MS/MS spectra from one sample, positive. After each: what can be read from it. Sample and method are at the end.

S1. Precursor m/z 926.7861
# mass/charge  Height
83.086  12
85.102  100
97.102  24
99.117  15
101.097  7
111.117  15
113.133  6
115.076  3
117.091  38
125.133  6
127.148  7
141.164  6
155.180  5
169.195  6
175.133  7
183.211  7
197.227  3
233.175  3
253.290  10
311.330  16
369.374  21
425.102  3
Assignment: Ion formula probably C51H108NO12+. Estimated probability 0.62. Eluted at 612 s.
Fragment ions: 369.374 C24H49O2+; 253.290 C18H37+; 183.211 C13H27+; 175.133 C9H19O3+; 169.195 C12H25+; 155.180 C11H23+; 141.164 C10H21+; 127.148 C9H19+; 125.133 C9H17+; 117.091 C6H13O2+; 113.133 C8H17+; 111.117 C8H15+; 101.097 C6H13O+; 99.117 C7H15+; 97.102 C7H13+; 85.102 C6H13+; 83.086 C6H11+
Ranked candidates for C51H104O12 [M+NH4]+: CCCCCCCCCCCCCCCCCCOCC(C)OCC(C)OCC(C)OCC(C)OCC(C)OCC(C)OCC(C)OCC(C)OCC(C)OCC(C)OCC(C)O (in silico) 16%; none of these 84%

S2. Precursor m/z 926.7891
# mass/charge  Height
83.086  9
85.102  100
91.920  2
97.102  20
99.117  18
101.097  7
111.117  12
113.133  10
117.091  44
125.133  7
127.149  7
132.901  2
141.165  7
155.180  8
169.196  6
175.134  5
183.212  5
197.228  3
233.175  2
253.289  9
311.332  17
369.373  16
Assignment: Ion formula probably C51H108NO12+. Estimated probability 0.62. Eluted at 615 s.
Fragment ions: 369.373 C24H49O2+; 311.332 C21H43O+; 253.289 C18H37+; 183.212 C13H27+; 175.134 C9H19O3+; 169.196 C12H25+; 155.180 C11H23+; 141.165 C10H21+; 127.149 C9H19+; 125.133 C9H17+; 117.091 C6H13O2+; 113.133 C8H17+; 111.117 C8H15+; 101.097 C6H13O+; 99.117 C7H15+; 97.102 C7H13+; 85.102 C6H13+; 83.086 C6H11+
Ranked candidates for C51H104O12 [M+NH4]+: CCCCCCCCCCCCCCCCCCOCC(C)OCC(C)OCC(C)OCC(C)OCC(C)OCC(C)OCC(C)OCC(C)OCC(C)OCC(C)OCC(C)O (in silico) 16%; none of these 84%

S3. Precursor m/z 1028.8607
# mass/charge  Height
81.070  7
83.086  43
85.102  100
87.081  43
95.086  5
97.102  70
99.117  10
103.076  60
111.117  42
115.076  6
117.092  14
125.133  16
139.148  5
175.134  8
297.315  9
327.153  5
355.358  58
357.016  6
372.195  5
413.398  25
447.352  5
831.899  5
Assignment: Low-mass fragments fit 125.133 C9H17+, 117.092 C6H13O2+, 115.076 C6H11O2+, 111.117 C8H15+, 103.076 C5H11O2+, 99.117 C7H15+, 97.102 C7H13+, 87.081 C5H11O+, 85.102 C6H13+, 83.086 C6H11+, 81.070 C6H9+. Eluted at 615 s.

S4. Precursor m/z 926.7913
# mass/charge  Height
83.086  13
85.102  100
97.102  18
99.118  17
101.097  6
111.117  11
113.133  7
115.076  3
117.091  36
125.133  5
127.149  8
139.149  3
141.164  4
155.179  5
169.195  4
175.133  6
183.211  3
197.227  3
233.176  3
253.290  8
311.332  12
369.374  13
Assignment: Ion formula probably C51H108NO12+. Estimated probability 0.62. Eluted at 617 s.
Fragment ions: 369.374 C24H49O2+; 311.332 C21H43O+; 253.290 C18H37+; 175.133 C9H19O3+; 169.195 C12H25+; 155.179 C11H23+; 141.164 C10H21+; 127.149 C9H19+; 125.133 C9H17+; 117.091 C6H13O2+; 113.133 C8H17+; 111.117 C8H15+; 101.097 C6H13O+; 99.118 C7H15+; 97.102 C7H13+; 85.102 C6H13+; 83.086 C6H11+
Ranked candidates for C51H104O12 [M+NH4]+: CCCCCCCCCCCCCCCCCCOCC(C)OCC(C)OCC(C)OCC(C)OCC(C)OCC(C)OCC(C)OCC(C)OCC(C)OCC(C)OCC(C)O (in silico) 16%; none of these 84%

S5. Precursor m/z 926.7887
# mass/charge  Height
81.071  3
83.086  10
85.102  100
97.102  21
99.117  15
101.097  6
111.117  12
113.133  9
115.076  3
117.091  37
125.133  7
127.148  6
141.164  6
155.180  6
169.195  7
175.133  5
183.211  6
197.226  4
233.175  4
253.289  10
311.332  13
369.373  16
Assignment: Ion formula probably C51H108NO12+. Estimated probability 0.62. Eluted at 618 s.
Fragment ions: 369.373 C24H49O2+; 311.332 C21H43O+; 253.289 C18H37+; 183.211 C13H27+; 175.133 C9H19O3+; 169.195 C12H25+; 155.180 C11H23+; 141.164 C10H21+; 127.148 C9H19+; 125.133 C9H17+; 117.091 C6H13O2+; 113.133 C8H17+; 111.117 C8H15+; 101.097 C6H13O+; 99.117 C7H15+; 97.102 C7H13+; 85.102 C6H13+; 83.086 C6H11+
Ranked candidates for C51H104O12 [M+NH4]+: CCCCCCCCCCCCCCCCCCOCC(C)OCC(C)OCC(C)OCC(C)OCC(C)OCC(C)OCC(C)OCC(C)OCC(C)OCC(C)OCC(C)O (in silico) 16%; none of these 84%

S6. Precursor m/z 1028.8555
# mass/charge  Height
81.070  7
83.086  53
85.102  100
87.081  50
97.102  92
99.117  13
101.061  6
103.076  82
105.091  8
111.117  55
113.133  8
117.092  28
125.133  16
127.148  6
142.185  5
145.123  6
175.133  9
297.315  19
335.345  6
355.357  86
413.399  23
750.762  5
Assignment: Low-mass fragments fit 145.123 C8H17O2+, 127.148 C9H19+, 125.133 C9H17+, 117.092 C6H13O2+, 113.133 C8H17+, 111.117 C8H15+, 105.091 C5H13O2+, 103.076 C5H11O2+, 99.117 C7H15+, 97.102 C7H13+, 87.081 C5H11O+, 85.102 C6H13+, 83.086 C6H11+, 81.070 C6H9+. Eluted at 618 s.

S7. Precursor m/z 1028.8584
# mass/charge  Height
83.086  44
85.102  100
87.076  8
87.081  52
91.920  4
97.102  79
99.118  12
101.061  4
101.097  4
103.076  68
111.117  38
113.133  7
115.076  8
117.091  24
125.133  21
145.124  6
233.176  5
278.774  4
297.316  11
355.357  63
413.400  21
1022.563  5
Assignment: Low-mass fragments fit 125.133 C9H17+, 117.091 C6H13O2+, 115.076 C6H11O2+, 113.133 C8H17+, 111.117 C8H15+, 103.076 C5H11O2+, 99.118 C7H15+, 97.102 C7H13+, 87.081 C5H11O+, 85.102 C6H13+, 83.086 C6H11+. Eluted at 619 s.

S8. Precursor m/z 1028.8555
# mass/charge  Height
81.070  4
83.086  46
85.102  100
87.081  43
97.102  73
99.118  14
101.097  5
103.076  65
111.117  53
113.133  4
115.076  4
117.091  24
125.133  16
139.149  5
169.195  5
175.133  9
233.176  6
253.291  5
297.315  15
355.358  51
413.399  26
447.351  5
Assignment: Low-mass fragments fit 125.133 C9H17+, 117.091 C6H13O2+, 111.117 C8H15+, 103.076 C5H11O2+, 99.118 C7H15+, 97.102 C7H13+, 87.081 C5H11O+, 85.102 C6H13+, 83.086 C6H11+. Eluted at 622 s.

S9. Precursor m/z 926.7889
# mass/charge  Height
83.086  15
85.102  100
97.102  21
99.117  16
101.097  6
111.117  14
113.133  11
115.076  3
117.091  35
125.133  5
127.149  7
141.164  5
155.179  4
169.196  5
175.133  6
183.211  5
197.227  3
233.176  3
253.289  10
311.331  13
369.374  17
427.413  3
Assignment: Ion formula probably C51H108NO12+. Estimated probability 0.62. Eluted at 624 s.
Fragment ions: 369.374 C24H49O2+; 311.331 C21H43O+; 253.289 C18H37+; 183.211 C13H27+; 175.133 C9H19O3+; 169.196 C12H25+; 155.179 C11H23+; 141.164 C10H21+; 127.149 C9H19+; 125.133 C9H17+; 117.091 C6H13O2+; 113.133 C8H17+; 111.117 C8H15+; 101.097 C6H13O+; 99.117 C7H15+; 97.102 C7H13+; 85.102 C6H13+; 83.086 C6H11+
Ranked candidates for C51H104O12 [M+NH4]+: CCCCCCCCCCCCCCCCCCOCC(C)OCC(C)OCC(C)OCC(C)OCC(C)OCC(C)OCC(C)OCC(C)OCC(C)OCC(C)OCC(C)O (in silico) 16%; none of these 84%

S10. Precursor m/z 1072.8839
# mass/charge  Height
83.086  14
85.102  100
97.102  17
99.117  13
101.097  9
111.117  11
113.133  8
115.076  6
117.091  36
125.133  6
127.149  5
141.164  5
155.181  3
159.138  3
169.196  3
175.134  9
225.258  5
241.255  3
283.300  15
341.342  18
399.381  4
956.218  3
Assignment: Low-mass fragments fit 141.164 C10H21+, 125.133 C9H17+, 117.091 C6H13O2+, 115.076 C6H11O2+, 113.133 C8H17+, 111.117 C8H15+, 101.097 C6H13O+, 99.117 C7H15+, 97.102 C7H13+, 85.102 C6H13+, 83.086 C6H11+. Eluted at 625 s.

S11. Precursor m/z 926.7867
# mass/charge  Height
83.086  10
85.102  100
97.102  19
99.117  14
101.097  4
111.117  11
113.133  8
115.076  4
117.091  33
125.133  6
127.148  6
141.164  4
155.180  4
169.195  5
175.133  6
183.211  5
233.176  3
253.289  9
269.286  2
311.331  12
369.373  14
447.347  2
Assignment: Ion formula probably C51H108NO12+. Estimated probability 0.62. Eluted at 627 s.
Fragment ions: 369.373 C24H49O2+; 311.331 C21H43O+; 253.289 C18H37+; 183.211 C13H27+; 175.133 C9H19O3+; 169.195 C12H25+; 127.148 C9H19+; 125.133 C9H17+; 117.091 C6H13O2+; 115.076 C6H11O2+; 113.133 C8H17+; 111.117 C8H15+; 101.097 C6H13O+; 99.117 C7H15+; 97.102 C7H13+; 85.102 C6H13+; 83.086 C6H11+
Ranked candidates for C51H104O12 [M+NH4]+: CCCCCCCCCCCCCCCCCCOCC(C)OCC(C)OCC(C)OCC(C)OCC(C)OCC(C)OCC(C)OCC(C)OCC(C)OCC(C)OCC(C)O (in silico) 16%; none of these 84%

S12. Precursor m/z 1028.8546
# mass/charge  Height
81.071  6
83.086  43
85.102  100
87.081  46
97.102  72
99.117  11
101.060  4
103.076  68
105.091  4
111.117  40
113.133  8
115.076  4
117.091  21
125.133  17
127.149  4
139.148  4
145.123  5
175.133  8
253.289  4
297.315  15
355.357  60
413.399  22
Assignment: Low-mass fragments fit 125.133 C9H17+, 117.091 C6H13O2+, 113.133 C8H17+, 111.117 C8H15+, 103.076 C5H11O2+, 99.117 C7H15+, 97.102 C7H13+, 87.081 C5H11O+, 85.102 C6H13+, 83.086 C6H11+. Eluted at 628 s.

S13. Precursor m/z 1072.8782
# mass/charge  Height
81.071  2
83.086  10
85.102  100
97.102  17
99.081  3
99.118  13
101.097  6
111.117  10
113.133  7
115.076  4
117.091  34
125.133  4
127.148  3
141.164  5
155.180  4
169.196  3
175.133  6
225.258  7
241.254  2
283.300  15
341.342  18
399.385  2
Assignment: Ion formula probably C60H118N3O12+. Another ion of the same compound would help confirm this. Estimated probability 0.52. Eluted at 629 s.
Fragment ions: 341.342 C22H45O2+; 283.300 C19H39O+; 225.258 C16H33+; 175.133 C9H19O3+; 155.180 C11H23+; 141.164 C10H21+; 125.133 C9H17+; 117.091 C6H13O2+; 113.133 C8H17+; 111.117 C8H15+; 101.097 C6H13O+; 99.118 C7H15+; 97.102 C7H13+; 85.102 C6H13+; 83.086 C6H11+

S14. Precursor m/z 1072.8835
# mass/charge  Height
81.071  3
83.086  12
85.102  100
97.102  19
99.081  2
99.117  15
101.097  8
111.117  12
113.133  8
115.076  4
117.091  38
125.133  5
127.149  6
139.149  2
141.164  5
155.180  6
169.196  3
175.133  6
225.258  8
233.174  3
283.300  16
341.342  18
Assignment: Low-mass fragments fit 155.180 C11H23+, 127.149 C9H19+, 117.091 C6H13O2+, 113.133 C8H17+, 111.117 C8H15+, 101.097 C6H13O+, 99.117 C7H15+, 97.102 C7H13+, 85.102 C6H13+, 83.086 C6H11+. Eluted at 632 s.

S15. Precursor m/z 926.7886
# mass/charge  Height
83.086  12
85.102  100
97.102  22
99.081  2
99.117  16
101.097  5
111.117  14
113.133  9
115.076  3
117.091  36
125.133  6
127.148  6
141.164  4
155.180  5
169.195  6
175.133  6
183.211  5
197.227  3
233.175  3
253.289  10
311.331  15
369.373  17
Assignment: Ion formula probably C51H108NO12+. Estimated probability 0.62. Eluted at 633 s.
Fragment ions: 369.373 C24H49O2+; 311.331 C21H43O+; 253.289 C18H37+; 183.211 C13H27+; 175.133 C9H19O3+; 169.195 C12H25+; 155.180 C11H23+; 127.148 C9H19+; 125.133 C9H17+; 117.091 C6H13O2+; 113.133 C8H17+; 111.117 C8H15+; 101.097 C6H13O+; 99.117 C7H15+; 97.102 C7H13+; 85.102 C6H13+; 83.086 C6H11+
Ranked candidates for C51H104O12 [M+NH4]+: CCCCCCCCCCCCCCCCCCOCC(C)OCC(C)OCC(C)OCC(C)OCC(C)OCC(C)OCC(C)OCC(C)OCC(C)OCC(C)OCC(C)O (in silico) 16%; none of these 84%

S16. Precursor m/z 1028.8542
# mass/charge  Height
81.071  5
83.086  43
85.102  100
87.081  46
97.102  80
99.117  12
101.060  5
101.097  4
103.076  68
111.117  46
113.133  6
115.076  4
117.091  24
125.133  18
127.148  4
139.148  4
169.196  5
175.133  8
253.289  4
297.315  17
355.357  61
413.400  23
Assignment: Low-mass fragments fit 125.133 C9H17+, 117.091 C6H13O2+, 113.133 C8H17+, 111.117 C8H15+, 103.076 C5H11O2+, 99.117 C7H15+, 97.102 C7H13+, 87.081 C5H11O+, 85.102 C6H13+, 83.086 C6H11+, 81.071 C6H9+. Eluted at 634 s.

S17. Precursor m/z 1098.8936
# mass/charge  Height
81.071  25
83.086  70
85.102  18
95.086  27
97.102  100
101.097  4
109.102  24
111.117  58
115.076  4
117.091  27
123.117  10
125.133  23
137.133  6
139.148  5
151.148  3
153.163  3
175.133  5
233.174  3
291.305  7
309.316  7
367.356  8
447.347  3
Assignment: Low-mass fragments fit 137.133 C10H17+, 125.133 C9H17+, 123.117 C9H15+, 117.091 C6H13O2+, 111.117 C8H15+, 109.102 C8H13+, 97.102 C7H13+, 95.086 C7H11+, 85.102 C6H13+, 83.086 C6H11+, 81.071 C6H9+. Eluted at 635 s.

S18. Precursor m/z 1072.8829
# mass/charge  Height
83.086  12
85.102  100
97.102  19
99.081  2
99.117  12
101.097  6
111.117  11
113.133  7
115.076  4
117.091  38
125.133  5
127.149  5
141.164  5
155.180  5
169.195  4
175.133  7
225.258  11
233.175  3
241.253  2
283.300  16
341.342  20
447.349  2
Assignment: Low-mass fragments fit 155.180 C11H23+, 141.164 C10H21+, 127.149 C9H19+, 125.133 C9H17+, 117.091 C6H13O2+, 113.133 C8H17+, 111.117 C8H15+, 101.097 C6H13O+, 99.117 C7H15+, 97.102 C7H13+, 85.102 C6H13+, 83.086 C6H11+. Eluted at 638 s.

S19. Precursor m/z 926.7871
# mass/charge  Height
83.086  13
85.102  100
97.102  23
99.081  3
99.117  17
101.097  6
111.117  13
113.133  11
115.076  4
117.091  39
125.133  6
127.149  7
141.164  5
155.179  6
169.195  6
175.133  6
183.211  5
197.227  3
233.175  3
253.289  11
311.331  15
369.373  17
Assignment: Ion formula probably C51H108NO12+. Estimated probability 0.62. Eluted at 639 s.
Fragment ions: 369.373 C24H49O2+; 311.331 C21H43O+; 253.289 C18H37+; 183.211 C13H27+; 175.133 C9H19O3+; 169.195 C12H25+; 155.179 C11H23+; 141.164 C10H21+; 127.149 C9H19+; 125.133 C9H17+; 117.091 C6H13O2+; 113.133 C8H17+; 111.117 C8H15+; 101.097 C6H13O+; 99.117 C7H15+; 97.102 C7H13+; 85.102 C6H13+; 83.086 C6H11+
Ranked candidates for C51H104O12 [M+NH4]+: CCCCCCCCCCCCCCCCCCOCC(C)OCC(C)OCC(C)OCC(C)OCC(C)OCC(C)OCC(C)OCC(C)OCC(C)OCC(C)OCC(C)O (in silico) 16%; none of these 84%

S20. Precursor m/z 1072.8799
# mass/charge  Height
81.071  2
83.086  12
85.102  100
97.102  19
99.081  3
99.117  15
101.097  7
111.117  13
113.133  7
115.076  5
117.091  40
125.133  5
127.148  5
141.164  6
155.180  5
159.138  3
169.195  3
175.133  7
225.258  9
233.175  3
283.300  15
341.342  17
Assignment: Low-mass fragments fit 141.164 C10H21+, 127.148 C9H19+, 125.133 C9H17+, 117.091 C6H13O2+, 113.133 C8H17+, 111.117 C8H15+, 101.097 C6H13O+, 99.117 C7H15+, 97.102 C7H13+, 85.102 C6H13+, 83.086 C6H11+. Eluted at 639 s.

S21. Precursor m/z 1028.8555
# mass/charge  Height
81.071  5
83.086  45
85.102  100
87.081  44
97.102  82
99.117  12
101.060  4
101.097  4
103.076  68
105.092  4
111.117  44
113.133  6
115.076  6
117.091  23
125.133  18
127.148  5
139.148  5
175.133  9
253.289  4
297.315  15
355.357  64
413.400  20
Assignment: Low-mass fragments fit 125.133 C9H17+, 117.091 C6H13O2+, 115.076 C6H11O2+, 113.133 C8H17+, 111.117 C8H15+, 103.076 C5H11O2+, 99.117 C7H15+, 97.102 C7H13+, 87.081 C5H11O+, 85.102 C6H13+, 83.086 C6H11+. Eluted at 641 s.

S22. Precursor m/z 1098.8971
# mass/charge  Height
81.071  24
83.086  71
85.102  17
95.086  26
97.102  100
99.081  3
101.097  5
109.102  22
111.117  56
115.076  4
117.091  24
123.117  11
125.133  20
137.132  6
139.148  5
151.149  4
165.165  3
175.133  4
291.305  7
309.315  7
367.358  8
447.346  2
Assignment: Low-mass fragments fit 137.132 C10H17+, 125.133 C9H17+, 123.117 C9H15+, 117.091 C6H13O2+, 111.117 C8H15+, 109.102 C8H13+, 101.097 C6H13O+, 97.102 C7H13+, 95.086 C7H11+, 85.102 C6H13+, 83.086 C6H11+, 81.071 C6H9+. Eluted at 642 s.

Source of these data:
Sample origin: Mus musculus
MS platform: Q Exactive
Study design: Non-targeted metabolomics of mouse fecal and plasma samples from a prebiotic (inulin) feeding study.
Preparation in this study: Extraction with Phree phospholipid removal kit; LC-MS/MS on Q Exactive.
This injection: material: plasma; extract: Phree phospholipid removal kit; treatment: inulin prebiotic
Study: Plasma and Fecal Samples
